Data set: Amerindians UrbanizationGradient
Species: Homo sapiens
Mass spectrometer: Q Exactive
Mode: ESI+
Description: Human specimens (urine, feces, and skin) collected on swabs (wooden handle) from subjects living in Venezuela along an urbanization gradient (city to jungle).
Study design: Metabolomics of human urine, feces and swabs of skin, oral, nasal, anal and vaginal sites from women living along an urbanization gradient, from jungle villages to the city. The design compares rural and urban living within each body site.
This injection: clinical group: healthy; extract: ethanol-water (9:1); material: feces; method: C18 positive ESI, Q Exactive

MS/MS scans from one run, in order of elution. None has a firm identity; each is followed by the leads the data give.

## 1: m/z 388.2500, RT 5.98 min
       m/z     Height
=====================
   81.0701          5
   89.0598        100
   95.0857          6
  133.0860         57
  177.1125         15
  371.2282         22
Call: Low-mass fragments fit 95.0857 C7H11+, 89.0598 C4H9O2+, 81.0701 C6H9+. Commonly read as 89.0598 (polyethylene glycol unit), though other structures fit. Tentative formulas, best first: C20H38NO4S+ (88% of fragment height).

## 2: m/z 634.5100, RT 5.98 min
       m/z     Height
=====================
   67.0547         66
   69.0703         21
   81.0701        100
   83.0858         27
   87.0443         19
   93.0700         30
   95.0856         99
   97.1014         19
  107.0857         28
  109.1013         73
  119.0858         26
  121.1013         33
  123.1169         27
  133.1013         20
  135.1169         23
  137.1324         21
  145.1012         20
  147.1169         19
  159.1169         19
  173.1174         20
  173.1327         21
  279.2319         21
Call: Low-mass fragments fit 173.1327 C13H17+, 159.1169 C12H15+, 147.1169 C11H15+, 145.1012 C11H13+, 137.1324 C10H17+, 135.1169 C10H15+, 133.1013 C10H13+, 123.1169 C9H15+, 119.0858 C9H11+, 109.1013 C8H13+, 107.0857 C8H11+, 97.1014 C7H13+, 95.0856 C7H11+, 93.0700 C7H9+, 87.0443 C4H7O2+, 83.0858 C6H11+, 81.0701 C6H9+, 69.0703 C5H9+, 67.0547 C5H7+. Tentative formulas, best first: C35H72NO6S+ (100% of fragment height).

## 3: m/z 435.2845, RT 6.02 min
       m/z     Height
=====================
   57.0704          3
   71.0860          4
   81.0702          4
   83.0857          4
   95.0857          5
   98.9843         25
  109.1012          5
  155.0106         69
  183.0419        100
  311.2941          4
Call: Tentative formulas, best first: C22H44O6P+ (94% of fragment height).

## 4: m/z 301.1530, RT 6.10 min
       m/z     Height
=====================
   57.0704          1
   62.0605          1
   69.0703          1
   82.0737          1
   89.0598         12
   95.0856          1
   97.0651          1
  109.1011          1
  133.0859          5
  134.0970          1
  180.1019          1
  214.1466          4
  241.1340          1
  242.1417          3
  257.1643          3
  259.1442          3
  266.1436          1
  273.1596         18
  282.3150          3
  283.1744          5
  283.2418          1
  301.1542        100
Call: Ion formula probably C17H21N2O3+. The call may need more than this one scan. (p = 0.63).
Annotated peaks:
62.0605: C2H8NO+
69.0703: C5H9+
97.0651: C6H9O+
109.1011: C8H13+
180.1019: C10H14NO2+
214.1466: C14H18N2+•
241.1340: C15H17N2O+
242.1417: C15H18N2O+•
257.1643: C16H21N2O+
259.1442: C15H19N2O2+
273.1596: C16H21N2O2+
301.1542: precursor

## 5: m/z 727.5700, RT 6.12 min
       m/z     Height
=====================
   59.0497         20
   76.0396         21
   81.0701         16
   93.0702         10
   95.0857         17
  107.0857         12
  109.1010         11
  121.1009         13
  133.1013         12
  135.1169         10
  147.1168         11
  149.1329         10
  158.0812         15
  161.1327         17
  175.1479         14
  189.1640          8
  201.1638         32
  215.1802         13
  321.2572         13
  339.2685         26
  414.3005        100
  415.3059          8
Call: Low-mass fragments fit 161.1327 C12H17+, 149.1329 C11H17+, 147.1168 C11H15+, 135.1169 C10H15+, 133.1013 C10H13+, 109.1010 C8H13+, 107.0857 C8H11+, 95.0857 C7H11+, 93.0702 C7H9+, 81.0701 C6H9+, 76.0396 C2H6NO2+, 59.0497 C3H7O+.

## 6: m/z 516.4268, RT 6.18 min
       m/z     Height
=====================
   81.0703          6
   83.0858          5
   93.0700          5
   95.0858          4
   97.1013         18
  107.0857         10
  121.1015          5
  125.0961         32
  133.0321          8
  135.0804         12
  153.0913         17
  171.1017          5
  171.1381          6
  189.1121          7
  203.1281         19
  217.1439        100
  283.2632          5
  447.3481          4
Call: Tentative formulas, best first: C29H58NO6+ (92% of fragment height). If right, neutral C29H54O6, [M+NH4]+. If C29H58NO6+: assigned ions: 283.2632 C18H35O2+, 217.1439 C11H21O4+, 203.1281 C10H19O4+, 189.1121 C9H17O4+, 171.1381 C10H19O2+, 171.1017 C9H15O3+, 153.0913 C9H13O2+, 135.0804 C9H11O+, 125.0961 C8H13O+, 107.0857 C8H11+, 97.1013 C7H13+, 95.0858 C7H11+, 93.0700 C7H9+, 83.0858 C6H11+, 81.0703 C6H9+.

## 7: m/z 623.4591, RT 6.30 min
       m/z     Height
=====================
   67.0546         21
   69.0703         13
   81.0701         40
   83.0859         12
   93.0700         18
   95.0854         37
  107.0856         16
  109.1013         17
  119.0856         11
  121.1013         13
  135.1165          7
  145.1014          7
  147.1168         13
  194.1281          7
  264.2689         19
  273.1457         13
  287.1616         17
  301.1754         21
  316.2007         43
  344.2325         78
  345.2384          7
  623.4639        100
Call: Low-mass fragments fit 147.1168 C11H15+, 145.1014 C11H13+, 135.1165 C10H15+, 119.0856 C9H11+, 109.1013 C8H13+, 107.0856 C8H11+, 95.0854 C7H11+, 93.0700 C7H9+, 83.0859 C6H11+, 81.0701 C6H9+, 69.0703 C5H9+, 67.0546 C5H7+.

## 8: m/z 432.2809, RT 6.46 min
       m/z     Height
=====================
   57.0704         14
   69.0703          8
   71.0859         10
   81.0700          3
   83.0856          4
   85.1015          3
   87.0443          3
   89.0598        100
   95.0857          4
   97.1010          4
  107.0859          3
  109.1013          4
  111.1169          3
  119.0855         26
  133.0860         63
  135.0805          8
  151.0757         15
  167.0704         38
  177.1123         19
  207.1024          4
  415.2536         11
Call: [M+NH4]+ of C18H38O10; probably Nonaethylene glycol, OCCOCCOCCOCCOCCOCCOCCOCCOCCO or a near isomer. Likely class: Organooxygen compounds. (p = 0.87).
Candidates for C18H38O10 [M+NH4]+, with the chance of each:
43% Nonaethylene glycol, OCCOCCOCCOCCOCCOCCOCCOCCOCCO
57% none of these
Annotated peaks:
57.0704: C4H9+
69.0703: C5H9+
71.0859: C5H11+
83.0856: C6H11+
89.0598: C4H9O2+
95.0857: C7H11+
97.1010: C7H13+
119.0855: C9H11+
133.0860: C6H13O3+
135.0805: C9H11O+
151.0757: C9H11O2+
167.0704: C9H11O3+
177.1123: C8H17O4+
207.1024: C12H15O3+
415.2536: C18H39O10+

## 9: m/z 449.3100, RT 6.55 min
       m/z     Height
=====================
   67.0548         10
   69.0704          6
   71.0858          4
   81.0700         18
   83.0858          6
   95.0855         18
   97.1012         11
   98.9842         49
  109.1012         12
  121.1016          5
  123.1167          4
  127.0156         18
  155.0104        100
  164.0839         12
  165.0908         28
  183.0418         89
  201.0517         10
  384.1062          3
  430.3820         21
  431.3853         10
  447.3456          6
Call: Low-mass fragments fit 109.1012 C8H13+, 97.1012 C7H13+, 95.0855 C7H11+, 83.0858 C6H11+, 81.0700 C6H9+, 69.0704 C5H9+, 67.0548 C5H7+.

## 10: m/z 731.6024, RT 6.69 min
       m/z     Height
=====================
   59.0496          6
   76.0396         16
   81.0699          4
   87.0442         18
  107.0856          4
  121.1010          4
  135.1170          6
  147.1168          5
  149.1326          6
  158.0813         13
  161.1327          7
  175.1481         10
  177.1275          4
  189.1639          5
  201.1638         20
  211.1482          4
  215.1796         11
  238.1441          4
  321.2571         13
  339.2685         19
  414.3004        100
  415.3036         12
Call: Low-mass fragments fit 161.1327 C12H17+, 149.1326 C11H17+, 135.1170 C10H15+, 87.0442 C4H7O2+, 76.0396 C2H6NO2+, 59.0496 C3H7O+. Tentative formulas, best first: C41H84N2O6P+ (100% of fragment height).

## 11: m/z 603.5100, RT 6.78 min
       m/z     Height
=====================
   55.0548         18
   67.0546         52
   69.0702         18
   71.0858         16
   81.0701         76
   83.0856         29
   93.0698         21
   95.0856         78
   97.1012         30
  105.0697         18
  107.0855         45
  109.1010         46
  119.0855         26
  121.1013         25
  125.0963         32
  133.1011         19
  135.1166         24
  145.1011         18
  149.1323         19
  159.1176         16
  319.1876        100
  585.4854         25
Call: Low-mass fragments fit 159.1176 C12H15+, 149.1323 C11H17+, 145.1011 C11H13+, 135.1166 C10H15+, 133.1011 C10H13+, 119.0855 C9H11+, 109.1010 C8H13+, 107.0855 C8H11+, 105.0697 C8H9+, 97.1012 C7H13+, 95.0856 C7H11+, 93.0698 C7H9+, 83.0856 C6H11+, 81.0701 C6H9+, 71.0858 C5H11+, 69.0702 C5H9+, 67.0546 C5H7+, 55.0548 C4H7+.

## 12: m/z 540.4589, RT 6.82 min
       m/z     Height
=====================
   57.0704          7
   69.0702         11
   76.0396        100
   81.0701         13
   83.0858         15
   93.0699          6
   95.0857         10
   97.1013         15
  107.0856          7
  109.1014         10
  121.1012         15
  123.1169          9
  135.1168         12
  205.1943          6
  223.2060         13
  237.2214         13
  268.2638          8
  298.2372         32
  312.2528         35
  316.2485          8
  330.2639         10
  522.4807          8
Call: Tentatively CC(C)CCCCCCCCCCCC(=O)OC(CCCCCCCCCC(C)C)CC(=O)NCC(=O)O or a related isomer (C32H61NO5, [M+H]+). (p = 0.52).
Candidates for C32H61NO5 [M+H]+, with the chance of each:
36% CC(C)CCCCCCCCCCCC(=O)OC(CCCCCCCCCC(C)C)CC(=O)NCC(=O)O
6% 2-(8-pentadecanoyloxypentadecanoylamino)acetic acid, CCCCCCCCCCCCCCC(=O)OC(CCCCCCC)CCCCCCC(=O)NCC(=O)O
4% CC(C)CCCCCCCCCCC(=O)OC(CCCCCCCCCCC(C)C)CC(=O)NCC(=O)O
54% none of these
Annotated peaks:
57.0704: C4H9+
69.0702: C5H9+
76.0396: C2H6NO2+
81.0701: C6H9+
83.0858: C6H11+
93.0699: C7H9+
95.0857: C7H11+
97.1013: C7H13+
107.0856: C8H11+
109.1014: C8H13+
123.1169: C9H15+
135.1168: C10H15+
205.1943: C15H25+
223.2060: C15H27O+
237.2214: C16H29O+
268.2638: C17H34NO+
298.2372: C17H32NO3+
312.2528: C18H34NO3+
316.2485: C17H34NO4+
330.2639: C18H36NO4+

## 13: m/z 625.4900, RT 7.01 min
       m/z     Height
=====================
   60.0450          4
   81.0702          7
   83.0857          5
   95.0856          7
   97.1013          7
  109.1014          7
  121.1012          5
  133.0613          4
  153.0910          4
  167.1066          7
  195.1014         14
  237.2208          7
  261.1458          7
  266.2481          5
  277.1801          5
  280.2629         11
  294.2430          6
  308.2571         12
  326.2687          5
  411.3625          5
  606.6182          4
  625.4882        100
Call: Low-mass fragments fit 109.1014 C8H13+, 97.1013 C7H13+, 95.0856 C7H11+, 83.0857 C6H11+, 81.0702 C6H9+, 60.0450 C2H6NO+.

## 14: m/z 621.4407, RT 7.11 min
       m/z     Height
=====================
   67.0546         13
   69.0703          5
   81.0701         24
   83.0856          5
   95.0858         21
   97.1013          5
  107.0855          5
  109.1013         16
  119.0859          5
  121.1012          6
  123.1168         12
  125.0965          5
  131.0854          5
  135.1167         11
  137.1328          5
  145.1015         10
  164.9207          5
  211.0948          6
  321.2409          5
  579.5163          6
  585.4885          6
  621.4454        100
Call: Low-mass fragments fit 145.1015 C11H13+, 137.1328 C10H17+, 135.1167 C10H15+, 131.0854 C10H11+, 125.0965 C8H13O+, 123.1168 C9H15+, 119.0859 C9H11+, 109.1013 C8H13+, 107.0855 C8H11+, 97.1013 C7H13+, 95.0858 C7H11+, 83.0856 C6H11+, 81.0701 C6H9+, 69.0703 C5H9+, 67.0546 C5H7+.

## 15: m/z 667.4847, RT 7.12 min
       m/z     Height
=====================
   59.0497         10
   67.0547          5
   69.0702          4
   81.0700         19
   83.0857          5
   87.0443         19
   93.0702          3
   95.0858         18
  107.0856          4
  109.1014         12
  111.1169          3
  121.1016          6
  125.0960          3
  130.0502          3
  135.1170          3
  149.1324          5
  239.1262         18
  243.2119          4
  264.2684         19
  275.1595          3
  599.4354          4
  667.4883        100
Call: Low-mass fragments fit 149.1324 C11H17+, 135.1170 C10H15+, 130.0502 C5H8NO3+, 111.1169 C8H15+, 109.1014 C8H13+, 107.0856 C8H11+, 95.0858 C7H11+, 93.0702 C7H9+, 87.0443 C4H7O2+, 83.0857 C6H11+, 81.0700 C6H9+, 69.0702 C5H9+, 67.0547 C5H7+, 59.0497 C3H7O+.

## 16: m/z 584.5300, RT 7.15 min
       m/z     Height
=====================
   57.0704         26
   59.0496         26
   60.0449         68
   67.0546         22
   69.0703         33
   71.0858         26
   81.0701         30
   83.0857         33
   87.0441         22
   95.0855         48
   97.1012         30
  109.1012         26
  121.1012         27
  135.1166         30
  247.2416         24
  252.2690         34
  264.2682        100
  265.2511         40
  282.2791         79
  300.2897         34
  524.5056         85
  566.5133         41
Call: Low-mass fragments fit 135.1166 C10H15+, 109.1012 C8H13+, 97.1012 C7H13+, 95.0855 C7H11+, 87.0441 C4H7O2+, 83.0857 C6H11+, 81.0701 C6H9+, 71.0858 C5H11+, 69.0703 C5H9+, 67.0546 C5H7+, 60.0449 C2H6NO+, 59.0496 C3H7O+, 57.0704 C4H9+.

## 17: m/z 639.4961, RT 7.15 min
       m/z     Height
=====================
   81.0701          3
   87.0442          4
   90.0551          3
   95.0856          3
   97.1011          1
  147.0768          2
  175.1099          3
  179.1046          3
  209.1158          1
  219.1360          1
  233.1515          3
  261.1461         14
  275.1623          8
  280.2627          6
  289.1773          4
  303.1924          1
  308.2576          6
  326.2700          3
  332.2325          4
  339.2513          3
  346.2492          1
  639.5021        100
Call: Low-mass fragments fit 97.1011 C7H13+, 95.0856 C7H11+, 90.0551 C3H8NO2+, 87.0442 C4H7O2+, 81.0701 C6H9+.

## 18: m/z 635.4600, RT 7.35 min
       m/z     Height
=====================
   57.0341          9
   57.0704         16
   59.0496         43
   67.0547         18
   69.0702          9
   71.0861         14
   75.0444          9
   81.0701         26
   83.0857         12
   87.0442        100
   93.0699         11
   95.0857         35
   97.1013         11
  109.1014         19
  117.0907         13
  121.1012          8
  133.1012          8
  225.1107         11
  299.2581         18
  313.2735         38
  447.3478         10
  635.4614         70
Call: Low-mass fragments fit 133.1012 C10H13+, 109.1014 C8H13+, 97.1013 C7H13+, 95.0857 C7H11+, 93.0699 C7H9+, 87.0442 C4H7O2+, 83.0857 C6H11+, 81.0701 C6H9+, 75.0444 C3H7O2+, 71.0861 C5H11+, 69.0702 C5H9+, 67.0547 C5H7+, 59.0496 C3H7O+, 57.0704 C4H9+, 57.0341 C3H5O+.

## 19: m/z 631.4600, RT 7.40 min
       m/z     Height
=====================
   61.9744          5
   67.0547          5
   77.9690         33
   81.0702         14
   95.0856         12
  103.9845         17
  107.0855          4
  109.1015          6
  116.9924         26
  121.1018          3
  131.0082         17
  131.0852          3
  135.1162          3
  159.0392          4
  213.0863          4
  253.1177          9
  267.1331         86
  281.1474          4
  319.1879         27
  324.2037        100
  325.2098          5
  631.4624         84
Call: Low-mass fragments fit 109.1015 C8H13+, 95.0856 C7H11+, 81.0702 C6H9+.

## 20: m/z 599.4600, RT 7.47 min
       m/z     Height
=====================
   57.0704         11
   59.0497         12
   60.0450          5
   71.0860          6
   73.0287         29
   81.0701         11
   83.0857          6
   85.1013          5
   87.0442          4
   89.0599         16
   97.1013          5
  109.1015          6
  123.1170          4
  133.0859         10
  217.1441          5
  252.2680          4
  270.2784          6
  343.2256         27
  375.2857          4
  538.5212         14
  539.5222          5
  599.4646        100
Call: Low-mass fragments fit 123.1170 C9H15+, 109.1015 C8H13+, 97.1013 C7H13+, 89.0599 C4H9O2+, 87.0442 C4H7O2+, 85.1013 C6H13+, 83.0857 C6H11+, 81.0701 C6H9+, 73.0287 C3H5O2+, 71.0860 C5H11+, 60.0450 C2H6NO+, 59.0497 C3H7O+, 57.0704 C4H9+. Commonly read as 89.0599 (polyethylene glycol unit), though other structures fit.

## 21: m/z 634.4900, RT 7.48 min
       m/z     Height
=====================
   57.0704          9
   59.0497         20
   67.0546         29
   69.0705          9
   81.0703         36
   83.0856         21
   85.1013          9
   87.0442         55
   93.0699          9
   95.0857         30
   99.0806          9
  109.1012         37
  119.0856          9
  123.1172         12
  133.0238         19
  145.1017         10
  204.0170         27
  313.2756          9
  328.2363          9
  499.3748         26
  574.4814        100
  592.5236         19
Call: Low-mass fragments fit 145.1017 C11H13+, 123.1172 C9H15+, 119.0856 C9H11+, 109.1012 C8H13+, 95.0857 C7H11+, 93.0699 C7H9+, 87.0442 C4H7O2+, 85.1013 C6H13+, 83.0856 C6H11+, 81.0703 C6H9+, 69.0705 C5H9+, 67.0546 C5H7+, 59.0497 C3H7O+, 57.0704 C4H9+.

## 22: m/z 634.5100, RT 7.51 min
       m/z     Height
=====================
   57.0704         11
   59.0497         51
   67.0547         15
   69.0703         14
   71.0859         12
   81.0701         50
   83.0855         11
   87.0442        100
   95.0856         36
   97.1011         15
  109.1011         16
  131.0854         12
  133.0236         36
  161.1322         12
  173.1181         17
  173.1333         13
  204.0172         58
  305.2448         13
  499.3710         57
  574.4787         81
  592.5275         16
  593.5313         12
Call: Low-mass fragments fit 173.1333 C13H17+, 173.1181 C9H17O3+, 161.1322 C12H17+, 131.0854 C10H11+, 109.1011 C8H13+, 97.1011 C7H13+, 95.0856 C7H11+, 87.0442 C4H7O2+, 83.0855 C6H11+, 81.0701 C6H9+, 71.0859 C5H11+, 69.0703 C5H9+, 67.0547 C5H7+, 59.0497 C3H7O+, 57.0704 C4H9+.
